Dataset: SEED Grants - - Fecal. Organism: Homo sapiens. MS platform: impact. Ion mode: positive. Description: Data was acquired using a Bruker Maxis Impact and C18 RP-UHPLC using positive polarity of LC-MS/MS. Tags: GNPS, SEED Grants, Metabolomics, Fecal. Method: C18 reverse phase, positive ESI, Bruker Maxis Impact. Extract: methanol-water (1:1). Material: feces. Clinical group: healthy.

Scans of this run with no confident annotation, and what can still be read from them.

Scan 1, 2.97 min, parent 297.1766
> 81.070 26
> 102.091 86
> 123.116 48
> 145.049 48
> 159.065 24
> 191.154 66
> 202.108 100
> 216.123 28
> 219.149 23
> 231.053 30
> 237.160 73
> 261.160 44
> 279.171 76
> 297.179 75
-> No confident match or formula.

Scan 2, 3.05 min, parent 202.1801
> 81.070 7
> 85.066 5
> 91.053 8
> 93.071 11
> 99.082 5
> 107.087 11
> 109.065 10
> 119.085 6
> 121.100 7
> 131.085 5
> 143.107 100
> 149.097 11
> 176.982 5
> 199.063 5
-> [M]+ of C11H24NO2; best candidate, uncertain: Hexanoylcholine, CCCCCC(=O)OCC[N+](C)(C)C. Class: Organonitrogen compounds.
Fragment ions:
m/z 143.107 C8H15O2+
m/z 121.100 C9H13+
m/z 109.065 C7H9O+
m/z 107.087 C8H11+
m/z 99.082 C6H11O+
m/z 93.071 C7H9+
m/z 91.053 C7H7+
m/z 85.066 C5H9O+
m/z 81.070 C6H9+
Candidates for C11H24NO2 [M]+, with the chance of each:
69% Hexanoylcholine, CCCCCC(=O)OCC[N+](C)(C)C
31% none of these

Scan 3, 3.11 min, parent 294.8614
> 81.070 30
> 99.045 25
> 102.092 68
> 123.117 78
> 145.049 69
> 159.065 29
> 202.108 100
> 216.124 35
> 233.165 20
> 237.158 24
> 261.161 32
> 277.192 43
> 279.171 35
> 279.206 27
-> No annotation.

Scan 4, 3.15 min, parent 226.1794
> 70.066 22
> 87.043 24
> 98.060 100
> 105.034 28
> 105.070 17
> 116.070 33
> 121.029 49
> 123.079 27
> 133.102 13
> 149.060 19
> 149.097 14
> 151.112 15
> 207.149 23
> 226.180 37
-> Ion C13H24NO2+, likely [M+H]+ of C13H23NO2; structure open.
Fragment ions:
m/z 226.180 precursor
m/z 151.112 C10H15O+
m/z 149.097 C10H13O+
m/z 133.102 C10H13+
m/z 123.079 C8H11O+
m/z 116.070 C5H10NO2+
m/z 105.070 C8H9+
m/z 105.034 C7H5O+
m/z 98.060 C5H8NO+
m/z 87.043 C4H7O2+
m/z 70.066 C4H8N+
Candidates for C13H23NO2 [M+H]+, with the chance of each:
11% CC(C)(C)C1=CCN(CCCC(=O)O)CC1 (in silico)
89% none of these

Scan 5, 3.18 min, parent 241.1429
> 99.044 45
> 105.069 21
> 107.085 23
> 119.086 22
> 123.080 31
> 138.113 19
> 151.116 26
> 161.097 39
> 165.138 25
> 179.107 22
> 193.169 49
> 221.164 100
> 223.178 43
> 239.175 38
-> No confident match or formula.

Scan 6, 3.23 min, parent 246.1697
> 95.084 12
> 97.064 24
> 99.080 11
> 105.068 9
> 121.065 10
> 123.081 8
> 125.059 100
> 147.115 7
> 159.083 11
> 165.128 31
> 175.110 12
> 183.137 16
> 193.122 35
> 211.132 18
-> Ion C12H24NO4+, likely [M+NH4]+ of C12H20O4; structure open. This scan alone may not settle the call.
Fragment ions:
m/z 211.132 C12H19O3+
m/z 193.122 C12H17O2+
m/z 183.137 C11H19O2+
m/z 175.110 C12H15O+
m/z 165.128 C11H17O+
m/z 125.059 C7H9O2+
m/z 123.081 C8H11O+
m/z 121.065 C8H9O+
m/z 105.068 C8H9+
m/z 99.080 C6H11O+
m/z 97.064 C6H9O+
m/z 95.084 C7H11+

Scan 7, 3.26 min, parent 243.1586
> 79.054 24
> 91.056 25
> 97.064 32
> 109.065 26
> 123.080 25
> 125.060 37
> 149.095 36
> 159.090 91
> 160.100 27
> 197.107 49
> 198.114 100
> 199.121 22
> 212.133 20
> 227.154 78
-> Ion formula probably C13H23O4+. Another ion of the same compound would help confirm this.
Fragment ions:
m/z 149.095 C10H13O+
m/z 125.060 C7H9O2+
m/z 123.080 C8H11O+
m/z 109.065 C7H9O+
m/z 97.064 C6H9O+
m/z 91.056 C7H7+
m/z 79.054 C6H7+

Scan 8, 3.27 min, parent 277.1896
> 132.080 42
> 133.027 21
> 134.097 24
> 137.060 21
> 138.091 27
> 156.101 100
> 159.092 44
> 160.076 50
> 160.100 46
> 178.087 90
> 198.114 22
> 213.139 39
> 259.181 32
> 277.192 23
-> Mass differences fit H2O to 259.181. Ranked ion formulas (unconfirmed): C16H25N2O2+ (87% of fragment height). If right, neutral C16H24N2O2, [M+H]+. Under C16H25N2O2+: main product ions: 259.181 C16H23N2O+, 213.139 C14H17N2+, 178.087 C10H12NO2+, 160.076 C10H10NO+, 159.092 C10H11N2+, 156.101 C8H14NO2+, 138.091 C8H12NO+, 137.060 C8H9O2+, 134.097 C9H12N+, 133.027 C8H5O2+, 132.080 C9H10N+.
